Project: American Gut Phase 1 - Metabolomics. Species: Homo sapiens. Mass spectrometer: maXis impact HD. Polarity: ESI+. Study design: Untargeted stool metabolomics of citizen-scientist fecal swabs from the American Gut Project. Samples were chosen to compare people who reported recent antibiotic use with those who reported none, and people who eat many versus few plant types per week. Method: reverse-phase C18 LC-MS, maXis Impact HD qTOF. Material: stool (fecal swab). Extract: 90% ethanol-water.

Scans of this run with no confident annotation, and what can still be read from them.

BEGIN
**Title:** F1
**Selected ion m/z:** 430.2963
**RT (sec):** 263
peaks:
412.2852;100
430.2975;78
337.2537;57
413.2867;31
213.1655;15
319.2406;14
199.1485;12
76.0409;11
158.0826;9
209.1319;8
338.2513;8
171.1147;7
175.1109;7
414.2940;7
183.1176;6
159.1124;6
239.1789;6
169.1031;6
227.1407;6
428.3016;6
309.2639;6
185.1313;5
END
The ion is C26H40NO4+. This scan alone may not settle the call.
Fragment ions: 183.1176 C14H15+; 199.1485 C15H19+; 209.1319 C16H17+; 337.2537 C24H33O+; 412.2852 C26H38NO3+; 430.2975 C26H40NO4+ (precursor)

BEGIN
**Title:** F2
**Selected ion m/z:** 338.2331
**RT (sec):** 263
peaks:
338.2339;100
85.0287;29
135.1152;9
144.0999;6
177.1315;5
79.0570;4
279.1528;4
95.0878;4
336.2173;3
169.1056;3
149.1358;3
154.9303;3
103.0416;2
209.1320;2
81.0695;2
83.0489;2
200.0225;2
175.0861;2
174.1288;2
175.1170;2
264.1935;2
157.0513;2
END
Tentative composition C19H32NO4+.

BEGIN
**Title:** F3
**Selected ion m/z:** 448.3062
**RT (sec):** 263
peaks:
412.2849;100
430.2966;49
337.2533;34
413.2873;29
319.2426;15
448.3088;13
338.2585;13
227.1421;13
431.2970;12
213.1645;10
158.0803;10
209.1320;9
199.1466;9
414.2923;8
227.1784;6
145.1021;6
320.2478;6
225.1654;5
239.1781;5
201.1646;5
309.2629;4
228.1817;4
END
Tentatively glycocholic acid, CC(CCC(=O)NCC(=O)O)C1CCC2C3C(O)CC4CC(O)CCC4(C)C3CC(O)C12C (C26H43NO6, [M+H-H2O]+).
Fragment ions: 145.1021 C11H13+; 201.1646 C15H21+; 209.1320 C16H17+; 213.1645 C16H21+; 319.2426 C24H31+; 337.2533 C24H33O+; 412.2849 C26H38NO3+; 430.2966 C26H40NO4+; 448.3088 C26H42NO5+ (precursor)
Structure candidates, most likely first: glycocholic acid, CC(CCC(=O)NCC(=O)O)C1CCC2C3C(O)CC4CC(O)CCC4(C)C3CC(O)C12C as [M+H-H2O]+ (0.63); 7-oxo-glycolithocholate, CC(CCC(=O)NCC(=O)O)C1CCC2C3C(=O)CC4CC(O)CCC4(C)C3CCC12C as [M+H]+ (0.07); other (0.30)

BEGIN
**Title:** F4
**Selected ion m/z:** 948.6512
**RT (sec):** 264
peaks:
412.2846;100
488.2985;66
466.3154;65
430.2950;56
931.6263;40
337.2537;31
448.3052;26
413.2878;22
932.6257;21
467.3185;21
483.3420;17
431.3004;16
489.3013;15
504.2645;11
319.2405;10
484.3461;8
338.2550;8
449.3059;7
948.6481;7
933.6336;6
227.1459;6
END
Tentative composition C52H90N3O12+. Another ion of the same compound would help confirm this.
Fragment ions: 337.2537 C24H33O+; 412.2846 C26H38NO3+; 430.2950 C26H40NO4+; 448.3052 C26H42NO5+; 488.2985 C23H42N3O8+; 504.2645 C33H34N3O2+; 931.6263 C52H87N2O12+; 948.6481 C52H90N3O12+ (precursor)

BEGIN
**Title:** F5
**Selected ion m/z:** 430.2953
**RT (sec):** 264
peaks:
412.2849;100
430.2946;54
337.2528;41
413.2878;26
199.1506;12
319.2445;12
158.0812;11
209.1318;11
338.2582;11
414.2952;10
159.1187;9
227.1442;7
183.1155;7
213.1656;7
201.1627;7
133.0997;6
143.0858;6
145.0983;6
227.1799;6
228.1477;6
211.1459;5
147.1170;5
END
The ion is C26H40NO4+. This scan alone may not settle the call.
Fragment ions: 143.0858 C11H11+; 147.1170 C11H15+; 158.0812 C7H12NO3+; 227.1442 C16H19O+; 227.1799 C17H23+; 337.2528 C24H33O+; 412.2849 C26H38NO3+; 430.2946 C26H40NO4+ (precursor)

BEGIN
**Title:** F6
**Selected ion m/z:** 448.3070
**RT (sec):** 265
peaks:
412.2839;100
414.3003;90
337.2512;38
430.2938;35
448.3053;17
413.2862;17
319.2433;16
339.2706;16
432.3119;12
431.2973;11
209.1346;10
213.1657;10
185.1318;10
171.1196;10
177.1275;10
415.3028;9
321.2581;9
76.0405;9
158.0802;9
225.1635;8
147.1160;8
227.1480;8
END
The ion is C26H42NO5+. This scan alone may not settle the call.

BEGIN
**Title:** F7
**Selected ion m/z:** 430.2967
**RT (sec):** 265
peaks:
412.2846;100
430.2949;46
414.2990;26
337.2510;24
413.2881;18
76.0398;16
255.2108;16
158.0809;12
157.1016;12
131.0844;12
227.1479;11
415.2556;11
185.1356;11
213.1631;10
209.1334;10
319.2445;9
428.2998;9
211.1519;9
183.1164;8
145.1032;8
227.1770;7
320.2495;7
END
Likely glycocholic acid, CC(CCC(=O)NCC(=O)O)C1CCC2C3C(O)CC4CC(O)CCC4(C)C3CC(O)C12C (C26H43NO6, [M+H-2H2O]+). Class: Steroids and steroid derivatives.
Fragment ions: 76.0398 C2H6NO2+; 157.1016 C12H13+; 158.0809 C7H12NO3+ (piece *C(C)CCC(=O)NCC(=O)O); 183.1164 C14H15+; 209.1334 C16H17+; 255.2108 C19H27+; 412.2846 C26H38NO3+; 430.2949 C26H40NO4+ (precursor)
Structure candidates for C26H43NO6 [M+H-2H2O]+, most likely first: glycocholic acid, CC(CCC(=O)NCC(=O)O)C1CCC2C3C(O)CC4CC(O)CCC4(C)C3CC(O)C12C (0.71); CC(CCC(=O)NCC(=O)O)C1CCC2C3(O)CCC4CC(O)CCC4(C)C3CC(O)C12C (0.03); other (0.26)

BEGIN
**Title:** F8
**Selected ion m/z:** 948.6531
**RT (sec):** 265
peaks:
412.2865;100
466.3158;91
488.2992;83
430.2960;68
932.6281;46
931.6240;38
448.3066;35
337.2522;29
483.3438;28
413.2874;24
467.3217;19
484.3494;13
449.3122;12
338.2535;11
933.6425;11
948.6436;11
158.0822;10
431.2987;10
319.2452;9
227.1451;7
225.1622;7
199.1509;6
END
[2M+NH4]+ of C26H43NO6; a weak lead is glycocholic acid, CC(CCC(=O)NCC(=O)O)C1CCC2C3C(O)CC4CC(O)CCC4(C)C3CC(O)C12C or something close to it. Another ion of the same compound would help confirm this.
Fragment ions: 158.0822 C7H12NO3+; 412.2865 C26H38NO3+; 430.2960 C26H40NO4+; 448.3066 C26H42NO5+; 466.3158 C26H44NO6+; 483.3438 C26H47N2O6+; 488.2992 C25H44O9+•; 948.6436 C52H90N3O12+ (precursor)

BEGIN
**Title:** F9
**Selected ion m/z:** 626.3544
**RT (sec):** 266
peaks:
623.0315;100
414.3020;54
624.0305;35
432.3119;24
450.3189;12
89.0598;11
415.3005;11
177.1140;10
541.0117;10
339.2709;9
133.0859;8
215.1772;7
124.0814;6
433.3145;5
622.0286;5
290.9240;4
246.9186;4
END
Ion C32H52NO11+, likely [M+H]+ of C32H51NO11; structure open. Some main peaks are unassigned, so the spectrum may be mixed.

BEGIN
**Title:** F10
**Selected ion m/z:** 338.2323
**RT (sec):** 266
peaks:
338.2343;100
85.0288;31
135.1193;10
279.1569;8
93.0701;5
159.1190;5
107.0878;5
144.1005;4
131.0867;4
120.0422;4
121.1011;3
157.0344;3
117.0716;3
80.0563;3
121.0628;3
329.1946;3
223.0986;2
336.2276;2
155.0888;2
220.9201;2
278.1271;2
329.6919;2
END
Tentative composition C19H32NO4+.
Fragment ions: 85.0288 C4H5O2+; 93.0701 C7H9+; 121.1011 C9H13+; 131.0867 C10H11+; 338.2343 C19H32NO4+ (precursor)

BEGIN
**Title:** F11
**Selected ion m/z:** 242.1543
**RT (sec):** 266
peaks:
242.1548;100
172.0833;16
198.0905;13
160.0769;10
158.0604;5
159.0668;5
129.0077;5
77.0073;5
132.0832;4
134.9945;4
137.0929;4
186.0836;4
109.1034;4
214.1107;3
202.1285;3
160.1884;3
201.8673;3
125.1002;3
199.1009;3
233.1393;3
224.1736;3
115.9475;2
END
The ion is C16H20NO+. This scan alone may not settle the call.

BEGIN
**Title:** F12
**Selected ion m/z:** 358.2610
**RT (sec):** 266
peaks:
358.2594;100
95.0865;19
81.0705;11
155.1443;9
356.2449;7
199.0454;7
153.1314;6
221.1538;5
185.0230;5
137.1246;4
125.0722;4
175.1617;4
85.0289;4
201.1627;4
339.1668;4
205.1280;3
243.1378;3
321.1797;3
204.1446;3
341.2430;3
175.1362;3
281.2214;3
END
Fragments with one fitting formula: 85.0289 C4H5O2+, 81.0705 C6H9+. No confident formula. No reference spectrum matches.

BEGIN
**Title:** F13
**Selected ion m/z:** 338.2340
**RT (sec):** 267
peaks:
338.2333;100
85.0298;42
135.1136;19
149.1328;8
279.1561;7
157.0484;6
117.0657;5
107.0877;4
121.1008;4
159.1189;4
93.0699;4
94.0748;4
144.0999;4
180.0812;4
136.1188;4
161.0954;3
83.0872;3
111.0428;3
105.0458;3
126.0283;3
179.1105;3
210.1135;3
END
Tentative composition C19H32NO4+. This scan alone may not settle the call.

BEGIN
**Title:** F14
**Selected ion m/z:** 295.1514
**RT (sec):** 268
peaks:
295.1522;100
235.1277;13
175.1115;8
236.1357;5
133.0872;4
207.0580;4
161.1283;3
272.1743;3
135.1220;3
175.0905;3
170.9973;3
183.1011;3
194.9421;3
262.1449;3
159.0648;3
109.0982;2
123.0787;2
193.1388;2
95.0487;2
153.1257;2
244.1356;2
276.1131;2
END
Tentative composition C14H24NaO5+. This scan alone may not settle the call.

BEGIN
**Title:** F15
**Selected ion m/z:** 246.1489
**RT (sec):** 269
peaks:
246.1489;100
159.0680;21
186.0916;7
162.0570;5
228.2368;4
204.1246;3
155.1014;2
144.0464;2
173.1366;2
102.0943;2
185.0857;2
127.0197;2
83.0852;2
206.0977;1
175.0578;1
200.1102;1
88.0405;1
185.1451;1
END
Ion C15H20NO2+, likely [M+H]+ of C15H19NO2; structure open.
Fragment ions: 83.0852 C6H11+; 159.0680 C10H9NO+•; 186.0916 C12H12NO+; 246.1489 C15H20NO2+ (precursor)
Structure candidates for C15H19NO2 [M+H]+, most likely first: 2-(4-ethoxybutyl)-1H-quinolin-4-one, CCOCCCCc1cc(=O)c2ccccc2[nH]1 (0.13); 2-hexyl-1-hydroxyquinolin-4-one, CCCCCCc1cc(=O)c2ccccc2n1O (0.05); other (0.82)

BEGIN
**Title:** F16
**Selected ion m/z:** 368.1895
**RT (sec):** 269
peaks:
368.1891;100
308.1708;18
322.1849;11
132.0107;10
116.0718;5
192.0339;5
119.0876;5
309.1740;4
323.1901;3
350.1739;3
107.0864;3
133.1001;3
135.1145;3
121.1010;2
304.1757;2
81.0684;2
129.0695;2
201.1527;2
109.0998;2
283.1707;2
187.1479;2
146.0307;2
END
Tentative composition C19H30NO4S+. This scan alone may not settle the call.

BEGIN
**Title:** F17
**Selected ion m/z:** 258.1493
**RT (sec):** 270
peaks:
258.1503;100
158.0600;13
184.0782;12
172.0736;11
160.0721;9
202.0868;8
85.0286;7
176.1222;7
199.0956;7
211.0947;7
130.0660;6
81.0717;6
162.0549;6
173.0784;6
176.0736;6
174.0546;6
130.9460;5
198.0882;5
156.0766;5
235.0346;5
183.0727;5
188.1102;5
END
The ion is C16H20NO2+.

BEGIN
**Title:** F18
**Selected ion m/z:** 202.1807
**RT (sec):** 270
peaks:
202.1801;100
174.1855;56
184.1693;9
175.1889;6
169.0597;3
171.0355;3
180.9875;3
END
Ion C11H24NO2+, likely [M+H]+ of C11H23NO2; structure open. This scan alone may not settle the call.
Fragment ions: 174.1855 C10H24NO+; 184.1693 C11H22NO+; 202.1801 C11H24NO2+ (precursor)

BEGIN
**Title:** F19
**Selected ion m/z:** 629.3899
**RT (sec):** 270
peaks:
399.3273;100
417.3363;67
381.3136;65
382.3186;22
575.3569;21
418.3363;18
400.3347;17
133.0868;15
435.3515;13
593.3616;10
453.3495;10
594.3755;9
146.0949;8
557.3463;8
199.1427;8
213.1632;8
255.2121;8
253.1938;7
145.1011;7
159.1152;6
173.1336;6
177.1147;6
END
Ion C33H57O11+, likely [M+H]+ of C33H56O11; structure open. Class: Steroids and steroid derivatives.
Fragment ions: 145.1011 C11H13+; 173.1336 C13H17+; 213.1632 C16H21+; 255.2121 C19H27+; 399.3273 C27H43O2+; 400.3347 C27H44O2+•; 417.3363 C27H45O3+

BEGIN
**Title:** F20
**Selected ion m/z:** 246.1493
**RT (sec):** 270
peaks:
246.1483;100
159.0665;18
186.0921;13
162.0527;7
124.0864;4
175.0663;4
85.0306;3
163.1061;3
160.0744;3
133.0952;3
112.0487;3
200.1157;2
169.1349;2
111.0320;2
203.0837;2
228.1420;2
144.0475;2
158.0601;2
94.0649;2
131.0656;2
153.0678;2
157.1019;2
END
Tentative composition C15H20NO2+.

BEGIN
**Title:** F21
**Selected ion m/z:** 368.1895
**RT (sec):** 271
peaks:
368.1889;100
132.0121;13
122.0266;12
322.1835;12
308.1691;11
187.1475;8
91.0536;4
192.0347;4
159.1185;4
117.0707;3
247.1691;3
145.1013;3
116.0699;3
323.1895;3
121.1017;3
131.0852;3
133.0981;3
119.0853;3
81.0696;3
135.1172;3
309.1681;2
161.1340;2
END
Ion C19H30NO4S+, likely [M+H]+ of C19H29NO4S; structure open.
Fragment ions: 81.0696 C6H9+; 91.0536 C7H7+; 116.0699 C5H10NO2+; 117.0707 C9H9+; 119.0853 C9H11+; 121.1017 C9H13+; 122.0266 C3H8NO2S+; 131.0852 C10H11+; 132.0121 C4H6NO2S+; 135.1172 C10H15+; 145.1013 C11H13+; 247.1691 C16H23O2+; 308.1691 C17H26NO2S+; 322.1835 C18H28NO2S+; 368.1889 C19H30NO4S+ (precursor)

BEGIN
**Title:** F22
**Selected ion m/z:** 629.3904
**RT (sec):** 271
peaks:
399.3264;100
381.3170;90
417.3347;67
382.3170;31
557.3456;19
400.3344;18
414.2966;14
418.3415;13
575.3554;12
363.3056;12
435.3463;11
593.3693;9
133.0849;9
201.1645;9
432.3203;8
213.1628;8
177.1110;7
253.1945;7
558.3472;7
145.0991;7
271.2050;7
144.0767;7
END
Ion C33H57O11+, likely [M+H]+ of C33H56O11; structure open.
